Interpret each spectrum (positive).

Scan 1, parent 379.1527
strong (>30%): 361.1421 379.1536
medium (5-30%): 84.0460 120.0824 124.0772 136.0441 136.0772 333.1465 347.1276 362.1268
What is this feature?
Mass differences fit NH3 to 362.1268, H2O to 361.1421, CH4O to 347.1276. Fragments with one fitting formula: 136.0772 C8H10NO+, 124.0772 C7H10NO+, 120.0824 C8H10N+, 84.0460 C4H6NO+. Commonly read as 136.0772 (tyrosine immonium), 120.0824 (phenylalanine immonium), 84.0460 (glutamate or glutamine fragment), though other structures fit. RT 218 s.

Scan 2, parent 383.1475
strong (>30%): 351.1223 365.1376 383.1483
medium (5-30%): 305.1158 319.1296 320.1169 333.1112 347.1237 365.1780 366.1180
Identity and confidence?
Mass differences fit H2O to 365.1376, CH4O to 351.1223. RT 205 s.

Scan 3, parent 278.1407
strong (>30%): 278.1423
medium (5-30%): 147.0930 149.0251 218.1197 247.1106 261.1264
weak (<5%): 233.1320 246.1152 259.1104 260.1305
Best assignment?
Ion formula probably C15H20NO4+. RT 204 s.

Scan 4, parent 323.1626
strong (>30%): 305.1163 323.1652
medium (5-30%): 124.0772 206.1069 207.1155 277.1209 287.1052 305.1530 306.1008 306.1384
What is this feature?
Ion formula probably C16H23N2O5+. The call may need more than this one scan. (p = 0.62). RT 205 s.
Peak formulas, by exact mass: 124.0772: C7H10NO+ | 206.1069: C11H14N2O2+• | 207.1155: C11H15N2O2+ | 277.1209: C14H17N2O4+ | 305.1530: C16H21N2O4+ | 306.1384: C16H20NO5+ | 323.1652: precursor

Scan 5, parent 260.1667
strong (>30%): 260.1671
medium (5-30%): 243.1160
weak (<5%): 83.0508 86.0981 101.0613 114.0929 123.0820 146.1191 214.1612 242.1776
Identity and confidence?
Mass differences fit CH2O2 to 214.1612. Fragments with one fitting formula: 114.0929 C6H12NO+, 101.0613 C5H9O2+, 86.0981 C5H12N+, 83.0508 C5H7O+. Commonly read as 86.0981 (leucine or isoleucine immonium), though other structures fit. RT 224 s.

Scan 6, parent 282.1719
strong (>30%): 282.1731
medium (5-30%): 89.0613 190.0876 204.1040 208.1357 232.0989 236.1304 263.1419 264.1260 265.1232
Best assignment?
Likely formula C15H23NO4 ([M+H]+, ion C15H24NO4+). RT 215 s.

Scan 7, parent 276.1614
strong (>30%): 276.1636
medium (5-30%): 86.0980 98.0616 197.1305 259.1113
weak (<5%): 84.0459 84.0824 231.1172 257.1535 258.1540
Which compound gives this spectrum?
Composition C16H22NO3+; not identified further. A better scan would help confirm this. RT 217 s.

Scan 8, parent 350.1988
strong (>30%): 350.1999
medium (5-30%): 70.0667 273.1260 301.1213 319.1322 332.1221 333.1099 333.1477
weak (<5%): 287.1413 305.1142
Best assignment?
Fragments with one fitting formula: 70.0667 C4H8N+. Commonly read as 70.0667 (proline immonium), though other structures fit. RT 207 s.

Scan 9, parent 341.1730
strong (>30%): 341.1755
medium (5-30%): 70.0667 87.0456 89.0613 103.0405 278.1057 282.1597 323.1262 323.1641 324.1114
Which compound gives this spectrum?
Likely formula C16H21NO6 ([M+NH4]+, ion C16H25N2O6+). (p = 0.76). RT 218 s.
Peak formulas, by exact mass: 70.0667: C4H8N+ | 87.0456: C4H7O2+ | 89.0613: C4H9O2+ | 103.0405: C4H7O3+ | 278.1057: C14H16NO5+ | 282.1597: C14H22N2O4+• | 323.1641: C16H23N2O5+ | 341.1755: precursor

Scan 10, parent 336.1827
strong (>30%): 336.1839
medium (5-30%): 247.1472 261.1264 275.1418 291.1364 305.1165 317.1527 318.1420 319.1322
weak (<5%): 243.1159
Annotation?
Ion formula probably C18H26NO5+. The call may need more than this one scan. RT 207 s.

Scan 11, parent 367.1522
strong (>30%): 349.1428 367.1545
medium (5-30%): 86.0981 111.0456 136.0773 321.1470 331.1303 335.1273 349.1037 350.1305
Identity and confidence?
Likely formula C17H22N2O7 ([M+H]+, ion C17H23N2O7+). A better scan would help confirm this. (p = 0.73). RT 210 s.
Peak formulas, by exact mass: 86.0981: C5H12N+ | 111.0456: C6H7O2+ | 136.0773: C8H10NO+ | 321.1470: C16H21N2O5+ | 335.1273: C16H19N2O6+ | 349.1428: C17H21N2O6+ | 367.1545: precursor

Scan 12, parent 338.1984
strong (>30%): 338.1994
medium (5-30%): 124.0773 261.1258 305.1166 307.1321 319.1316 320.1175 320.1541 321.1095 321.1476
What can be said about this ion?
Ion formula probably C18H28NO5+. The call may need more than this one scan. RT 228 s.

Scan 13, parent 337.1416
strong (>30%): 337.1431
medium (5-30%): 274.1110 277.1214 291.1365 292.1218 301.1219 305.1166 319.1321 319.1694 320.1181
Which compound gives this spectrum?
Likely formula C16H20N2O6 ([M+H]+, ion C16H21N2O6+). (p = 0.73). RT 214 s.
Peak formulas, by exact mass: 274.1110: C15H16NO4+ | 277.1214: C14H17N2O4+ | 291.1365: C15H19N2O4+ | 292.1218: C15H18NO5+ | 301.1219: C16H17N2O4+ | 305.1166: C15H17N2O5+ | 319.1321: C16H19N2O5+ | 337.1431: precursor

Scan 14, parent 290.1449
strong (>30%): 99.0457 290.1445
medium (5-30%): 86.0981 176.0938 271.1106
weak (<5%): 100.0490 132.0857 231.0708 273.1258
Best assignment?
Ion formula probably C13H24NO4S+. A better scan would help confirm this. (p = 0.85). RT 230 s.
Peak formulas, by exact mass: 86.0981: C5H12N+ | 99.0457: C5H7O2+ | 176.0938: C7H14NO4+ | 231.0708: C10H15O4S+ | 290.1445: precursor

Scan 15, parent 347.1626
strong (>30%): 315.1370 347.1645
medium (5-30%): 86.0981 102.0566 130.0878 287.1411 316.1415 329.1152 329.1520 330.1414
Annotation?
Likely formula C18H22N2O5 ([M+H]+, ion C18H23N2O5+). (p = 0.87). RT 228 s.
Peak formulas, by exact mass: 86.0981: C5H12N+ | 102.0566: C4H8NO2+ | 130.0878: C6H12NO2+ | 287.1411: C16H19N2O3+ | 315.1370: C17H19N2O4+ | 329.1520: C18H21N2O4+ | 347.1645: precursor

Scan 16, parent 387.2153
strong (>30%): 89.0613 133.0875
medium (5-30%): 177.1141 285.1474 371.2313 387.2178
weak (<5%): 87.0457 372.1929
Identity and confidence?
Fragments with one fitting formula: 89.0613 C4H9O2+. Commonly read as 89.0613 (polyethylene glycol unit), though other structures fit. Formula candidates: C18H31N2O7+ (86% of fragment height). RT 228 s.

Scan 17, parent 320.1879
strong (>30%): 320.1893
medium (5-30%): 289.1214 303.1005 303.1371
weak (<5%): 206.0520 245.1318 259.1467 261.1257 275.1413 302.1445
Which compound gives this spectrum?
Likely metal adduct ion. (p = 0.52). RT 216 s.

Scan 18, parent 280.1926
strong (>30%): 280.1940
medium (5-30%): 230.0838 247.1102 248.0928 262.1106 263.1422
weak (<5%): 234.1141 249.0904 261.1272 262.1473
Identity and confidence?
Ion formula probably C16H26NO3+. The call may need more than this one scan. RT 226 s.

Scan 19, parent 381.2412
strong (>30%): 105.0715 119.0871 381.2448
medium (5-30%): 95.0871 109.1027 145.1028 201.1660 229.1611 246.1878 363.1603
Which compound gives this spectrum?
Fragments with one fitting formula: 119.0871 C9H11+, 109.1027 C8H13+, 105.0715 C8H9+, 95.0871 C7H11+. Formula candidates: C20H33N2O5+ (78% of fragment height). RT 226 s.

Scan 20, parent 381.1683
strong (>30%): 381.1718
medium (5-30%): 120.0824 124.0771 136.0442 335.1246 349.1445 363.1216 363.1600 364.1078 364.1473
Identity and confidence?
Ion formula probably C18H25N2O7+. This ion alone may not settle the call. (p = 0.60). RT 214 s.
Peak formulas, by exact mass: 120.0824: C8H10N+ | 124.0771: C7H10NO+ | 349.1445: C17H21N2O6+ | 363.1600: C18H23N2O6+ | 381.1718: precursor

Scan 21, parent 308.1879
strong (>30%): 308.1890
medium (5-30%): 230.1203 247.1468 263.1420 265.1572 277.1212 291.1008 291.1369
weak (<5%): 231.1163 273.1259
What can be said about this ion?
Ion formula probably C17H26NO4+. The call may need more than this one scan. RT 206 s.

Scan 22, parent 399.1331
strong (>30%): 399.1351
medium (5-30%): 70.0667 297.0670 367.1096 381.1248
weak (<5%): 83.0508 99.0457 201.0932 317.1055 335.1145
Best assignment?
Likely metal adduct ion. (p = 0.50). RT 231 s.

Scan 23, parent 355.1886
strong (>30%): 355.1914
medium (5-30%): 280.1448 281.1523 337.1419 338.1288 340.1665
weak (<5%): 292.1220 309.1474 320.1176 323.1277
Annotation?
Mass differences fit C2H6O to 309.1474. RT 230 s.

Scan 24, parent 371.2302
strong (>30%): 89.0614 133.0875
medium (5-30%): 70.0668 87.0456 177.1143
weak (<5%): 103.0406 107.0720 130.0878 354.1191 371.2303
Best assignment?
[M+H]+ of C16H34O9; best candidate, uncertain: Octaethylene glycol, OCCOCCOCCOCCOCCOCCOCCOCCO. This ion alone may not settle the call. (p = 0.54). RT 224 s.
Peak formulas, by exact mass: 87.0456: C4H7O2+ | 89.0614: C4H9O2+ | 177.1143: C8H17O4+ | 371.2303: precursor

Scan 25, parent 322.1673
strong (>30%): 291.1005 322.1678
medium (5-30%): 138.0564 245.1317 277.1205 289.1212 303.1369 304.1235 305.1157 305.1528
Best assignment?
Likely metal adduct ion. (p = 0.59). RT 217 s.

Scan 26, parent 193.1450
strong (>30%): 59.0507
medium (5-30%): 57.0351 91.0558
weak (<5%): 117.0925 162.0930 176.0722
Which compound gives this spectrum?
Likely formula C9H20O4 ([M+H]+, ion C9H21O4+). Likely class: Organooxygen compounds. A better scan would help confirm this. (p = 0.92). RT 226 s.
Peak formulas, by exact mass: 57.0351: C3H5O+ | 59.0507: C3H7O+ | 91.0558: C7H7+

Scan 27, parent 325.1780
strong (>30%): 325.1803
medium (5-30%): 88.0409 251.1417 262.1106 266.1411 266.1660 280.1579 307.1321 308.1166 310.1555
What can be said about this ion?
Ion formula probably C16H25N2O5+. (p = 0.69). RT 223 s.
Peak formulas, by exact mass: 88.0409: C3H6NO2+ | 251.1417: C13H19N2O3+ | 262.1106: C14H16NO4+ | 266.1411: C14H20NO4+ | 266.1660: C14H22N2O3+• | 280.1579: C15H22NO4+ | 310.1555: C15H22N2O5+• | 325.1803: precursor

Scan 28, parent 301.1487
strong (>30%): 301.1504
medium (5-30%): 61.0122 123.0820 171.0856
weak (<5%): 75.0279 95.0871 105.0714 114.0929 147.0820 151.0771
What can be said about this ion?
Fragments with one fitting formula: 114.0929 C6H12NO+, 105.0714 C8H9+, 95.0871 C7H11+. RT 225 s.

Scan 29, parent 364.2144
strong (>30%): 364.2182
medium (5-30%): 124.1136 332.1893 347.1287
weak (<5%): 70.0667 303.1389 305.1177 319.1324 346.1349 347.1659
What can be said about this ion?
Mass differences fit CH4O to 332.1893. Fragments with one fitting formula: 124.1136 C8H14N+. RT 216 s.

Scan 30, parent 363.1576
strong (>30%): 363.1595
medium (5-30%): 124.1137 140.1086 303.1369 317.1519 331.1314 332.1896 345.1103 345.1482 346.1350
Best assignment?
Ion formula probably C18H23N2O6+. A better scan would help confirm this. (p = 0.82). RT 217 s.
Peak formulas, by exact mass: 124.1137: C8H14N+ | 140.1086: C8H14NO+ | 303.1369: C16H19N2O4+ | 317.1519: C17H21N2O4+ | 331.1314: C17H19N2O5+ | 345.1482: C18H21N2O5+ | 363.1595: precursor

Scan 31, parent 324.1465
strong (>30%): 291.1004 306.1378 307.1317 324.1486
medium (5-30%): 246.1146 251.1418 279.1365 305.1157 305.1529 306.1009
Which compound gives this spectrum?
Ion formula probably C16H22NO6+. This ion alone may not settle the call. (p = 0.86). RT 222 s.
Peak formulas, by exact mass: 246.1146: C14H16NO3+ | 306.1378: C16H20NO5+ | 324.1486: precursor

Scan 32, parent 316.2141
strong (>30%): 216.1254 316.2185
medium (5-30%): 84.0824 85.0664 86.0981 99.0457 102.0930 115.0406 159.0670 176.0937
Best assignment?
Formula candidates: C16H30NO5+ (83% of fragment height). If right, neutral C16H29NO5, [M+H]+. Under C16H30NO5+: assigned ions: 216.1254 C10H18NO4+, 176.0937 C7H14NO4+, 159.0670 C7H11O4+, 115.0406 C5H7O3+, 102.0930 C5H12NO+, 99.0457 C5H7O2+, 86.0981 C5H12N+, 85.0664 C5H9O+, 84.0824 C5H10N+. RT 203 s.

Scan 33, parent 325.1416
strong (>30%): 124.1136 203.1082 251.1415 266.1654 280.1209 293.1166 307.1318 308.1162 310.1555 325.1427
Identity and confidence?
Ion formula probably C15H21N2O6+. (p = 0.84). RT 231 s.
Peak formulas, by exact mass: 124.1136: C8H14N+ | 203.1082: C13H15O2+ | 251.1415: C13H19N2O3+ | 280.1209: C14H18NO5+ | 293.1166: C14H17N2O5+ | 307.1318: C15H19N2O5+ | 308.1162: C15H18NO6+ | 325.1427: precursor

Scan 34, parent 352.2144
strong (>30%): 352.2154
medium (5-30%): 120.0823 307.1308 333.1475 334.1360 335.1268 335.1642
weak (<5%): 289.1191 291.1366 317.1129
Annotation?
Fragments with one fitting formula: 120.0823 C8H10N+. Commonly read as 120.0823 (phenylalanine immonium), though other structures fit. RT 212 s.

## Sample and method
Listed for the study as a whole: Synechococcus, environmental samples
MS platform: Q Exactive
Run details: material: marine DOM; method: Pos mode, MS2
Project: Dissolved organic matter and algal extract Interlab Study 2021
MassIVE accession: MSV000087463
